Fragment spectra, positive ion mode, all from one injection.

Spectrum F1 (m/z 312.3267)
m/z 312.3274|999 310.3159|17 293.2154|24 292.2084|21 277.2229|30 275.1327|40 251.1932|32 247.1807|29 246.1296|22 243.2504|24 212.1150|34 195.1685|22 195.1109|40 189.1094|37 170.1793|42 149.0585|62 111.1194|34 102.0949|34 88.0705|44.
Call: Ion formula probably C20H42NO+. A better scan would help confirm this. Retention time: 8.3 min.

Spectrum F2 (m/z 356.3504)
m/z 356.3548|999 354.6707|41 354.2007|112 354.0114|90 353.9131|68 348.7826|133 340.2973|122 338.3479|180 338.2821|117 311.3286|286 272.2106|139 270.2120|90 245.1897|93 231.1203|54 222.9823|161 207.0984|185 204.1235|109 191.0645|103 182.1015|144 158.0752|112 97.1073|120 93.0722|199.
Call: Ion formula probably C22H46NO2+. A better scan would help confirm this. Retention time: 8.4 min.

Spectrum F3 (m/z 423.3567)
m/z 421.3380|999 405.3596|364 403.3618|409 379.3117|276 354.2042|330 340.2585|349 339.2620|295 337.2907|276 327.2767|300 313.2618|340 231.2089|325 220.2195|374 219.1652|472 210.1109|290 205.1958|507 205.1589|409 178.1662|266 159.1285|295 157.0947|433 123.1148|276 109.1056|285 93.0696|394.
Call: Ion formula probably C30H47O+. A better scan would help confirm this. Some main peaks are unassigned, so the spectrum may be mixed. Retention time: 8.4 min.

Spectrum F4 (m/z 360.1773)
m/z 358.3078|258 355.9640|38 344.2749|131 344.1584|121 343.1592|40 343.1307|110 340.2989|82 340.2866|49 340.2159|68 275.1588|102 176.8862|34 164.0751|127 163.8625|61 163.0756|999(C10H11O2+ (loss of C10H15NO3)) 135.0818|64(C9H11O+).
Call: [M+NH4]+ of C20H22O5; probably Di(propylene glycol) dibenzoate, CC(COCC(C)OC(=O)c1ccccc1)OC(=O)c1ccccc1 or a near isomer. Class: Benzene and substituted derivatives. A better scan would help confirm this. Confidence 0.78. Retention time: 8.5 min.
Chance of each structure for C20H22O5 [M+NH4]+: Di(propylene glycol) dibenzoate, CC(COCC(C)OC(=O)c1ccccc1)OC(=O)c1ccccc1: 0.46; 2-(2-benzoyloxypropoxy)propyl benzoate, CC(COC(=O)c1ccccc1)OCC(C)OC(=O)c1ccccc1: 0.19; 2-(1-benzoyloxypropan-2-yloxy)propyl benzoate, CC(COC(=O)c1ccccc1)OC(C)COC(=O)c1ccccc1: 0.09; 3-(3-benzoyloxypropoxy)propyl benzoate, O=C(OCCCOCCCOC(=O)c1ccccc1)c1ccccc1: 0.08; something else: 0.18

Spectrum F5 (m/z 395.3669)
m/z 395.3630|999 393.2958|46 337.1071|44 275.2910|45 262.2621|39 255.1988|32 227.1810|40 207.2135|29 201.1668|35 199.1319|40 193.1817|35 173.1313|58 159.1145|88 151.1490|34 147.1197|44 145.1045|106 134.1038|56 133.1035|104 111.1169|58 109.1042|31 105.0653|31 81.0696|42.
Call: Ion formula probably C29H47+. A better scan would help confirm this. Retention time: 8.5 min.

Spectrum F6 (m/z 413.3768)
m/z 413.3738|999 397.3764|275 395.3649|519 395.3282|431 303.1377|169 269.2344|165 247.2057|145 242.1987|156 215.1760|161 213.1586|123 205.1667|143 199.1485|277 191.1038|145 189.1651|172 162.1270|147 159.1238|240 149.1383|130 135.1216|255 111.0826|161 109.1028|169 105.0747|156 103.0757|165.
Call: Ion formula probably C29H49O+. Some main peaks are unassigned, so the spectrum may be mixed. Retention time: 8.5 min.

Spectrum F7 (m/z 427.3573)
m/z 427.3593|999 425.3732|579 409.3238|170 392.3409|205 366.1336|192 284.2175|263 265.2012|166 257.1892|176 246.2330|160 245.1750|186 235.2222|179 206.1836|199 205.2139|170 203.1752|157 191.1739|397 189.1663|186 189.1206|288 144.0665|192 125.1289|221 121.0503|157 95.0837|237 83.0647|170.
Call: Ion formula probably C29H47O2+. A better scan would help confirm this. Some main peaks are unassigned, so the spectrum may be mixed. Retention time: 8.5 min.

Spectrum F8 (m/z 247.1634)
m/z 231.2136|126 228.1230|92 189.0907|76 165.1149|86(C8H13N4+ (loss of C4H6N2)) 125.0806|76(C5H9N4+ (loss of C7H10N2)) 124.0870|999(C6H10N3+ (loss of C6H9N3)) 124.0477|98.
Call: Ion formula C12H19N6+; adduct and structure open. A better scan would help confirm this. Confidence 0.92. Retention time: 8.5 min.

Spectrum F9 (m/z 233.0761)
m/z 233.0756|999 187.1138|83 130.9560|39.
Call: Ion formula probably C11H14NaO4+. Another ion of the same compound would help confirm this. Retention time: 8.5 min.

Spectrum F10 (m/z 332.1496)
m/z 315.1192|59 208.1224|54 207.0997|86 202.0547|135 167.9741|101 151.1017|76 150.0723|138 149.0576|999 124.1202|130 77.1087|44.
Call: Ion formula C18H22NO5+; adduct and structure open. A better scan would help confirm this. Some main peaks are unassigned, so the spectrum may be mixed. Retention time: 8.6 min.

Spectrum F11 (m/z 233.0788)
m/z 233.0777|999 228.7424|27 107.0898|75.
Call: Ion formula C11H14NaO4+; adduct and structure open. Another ion of the same compound would help confirm this. Retention time: 8.6 min.

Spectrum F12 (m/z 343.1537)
m/z 341.2685|65 341.2081|48 326.2759|70 165.0819|106 164.0773|106 163.1160|83 163.0739|999(C10H11O2+ (loss of C10H12O3)) 163.0482|146 163.0264|65 150.0419|24 105.0324|63(C7H5O+) 105.0117|87.
Call: Tentatively Di(propylene glycol) dibenzoate, CC(COCC(C)OC(=O)c1ccccc1)OC(=O)c1ccccc1 (C20H22O5, [M+H]+). Class: Benzene and substituted derivatives. A better scan would help confirm this. Confidence 0.57. Retention time: 8.6 min.
Chance of each structure for C20H22O5 [M+H]+: Di(propylene glycol) dibenzoate, CC(COCC(C)OC(=O)c1ccccc1)OC(=O)c1ccccc1: 0.57; 2-(2-benzoyloxypropoxy)propyl benzoate, CC(COC(=O)c1ccccc1)OCC(C)OC(=O)c1ccccc1: 0.10; 3-(3-benzoyloxypropoxy)propyl benzoate, O=C(OCCCOCCCOC(=O)c1ccccc1)c1ccccc1: 0.09; 2-(1-benzoyloxypropan-2-yloxy)propyl benzoate, CC(COC(=O)c1ccccc1)OC(C)COC(=O)c1ccccc1: 0.08; something else: 0.16

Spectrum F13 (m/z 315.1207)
m/z 313.2230|84 270.0229|101 230.0186|173 211.1384|153 150.0376|136 149.9649|52 149.0557|999(C7H10NaO2+ (loss of C9H10O3)) 106.0601|141 105.0354|200.
Call: Ion formula probably C16H20NaO5+. Confidence 0.69. Retention time: 8.7 min.
Chance of each structure for C16H20O5 [M+Na]+: 2-[2-(2-prop-2-ynoxyethoxy)ethoxy]ethyl benzoate, C#CCOCCOCCOCCOC(=O)c1ccccc1: 0.43; something else: 0.57

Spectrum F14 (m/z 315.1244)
m/z 313.2324|126 313.1927|59 313.1614|73 298.2502|84 246.0652|82 243.1775|68 150.0588|72 149.9729|33 149.1356|70 149.0587|999(C9H9O2+ (loss of C9H10O3)) 149.0311|156 105.0344|40(C7H5O+).
Call: Tentatively Diethylene glycol dibenzoate, O=C(OCCOCCOC(=O)c1ccccc1)c1ccccc1 (C18H18O5, [M+H]+). A better scan would help confirm this. Confidence 0.52. Retention time: 8.8 min.
Chance of each structure for C18H18O5 [M+H]+: Diethylene glycol dibenzoate, O=C(OCCOCCOC(=O)c1ccccc1)c1ccccc1: 0.52; something else: 0.48

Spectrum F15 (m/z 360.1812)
m/z 358.3386|100 344.1784|70 343.1706|143 338.3567|36 323.7487|38 271.2232|97 245.1604|78 228.1449|36 217.0928|102 191.1843|107 181.1018|117(C14H13+ (loss of C6H13NO5)) 175.9904|103 164.0829|185 163.0759|999(C10H11O2+ (loss of C10H15NO3)) 137.1313|46(C10H17+) 106.0267|88 105.0355|107 91.0525|129(C7H7+).
Call: Ion formula probably C20H26NO5+. Confidence 0.74. Retention time: 8.9 min.
Chance of each structure for C20H22O5 [M+NH4]+: Di(propylene glycol) dibenzoate, CC(COCC(C)OC(=O)c1ccccc1)OC(=O)c1ccccc1: 0.30; something else: 0.70

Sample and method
Source given for the study: environmental samples
Instrument: maXis
Study design: Soil swabs were collected near human cadavers placed outdoors at three facilities across four seasons to follow metabolite changes during decomposition. Blank swabs and solvent blanks were included.
Sample metadata: method: reverse phase C18, positive ESI, maXis II; material: soil swab near human cadaver; treatment: cadaver decomposition; setting: semi-arid steppe facility
Study: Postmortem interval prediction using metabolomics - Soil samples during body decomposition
